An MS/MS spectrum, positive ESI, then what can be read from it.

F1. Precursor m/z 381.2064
- +++ [>30%]: 67.0551 [C5H7+], 81.0343 [C5H5O+], 81.0706 [C6H9+], 91.0549 [C7H7+], 95.0862 [C7H11+], 105.0705 [C8H9+], 117.0705 [C9H9+], 131.0860 [C10H11+], 137.0965 [C9H13O+], 365.2121
Tentative composition C24H29O4+. Retention 11.6 min.

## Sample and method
Species: Bacillus amyloliquefaciens
Mass spectrometer: Q Exactive
Preparation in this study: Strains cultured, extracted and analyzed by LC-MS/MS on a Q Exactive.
Strain: GZYCT-4
Study: Tiny Earth JGI strains Batch 1
Keywords: Tiny Earth, JGI, Antibiotic Discovery
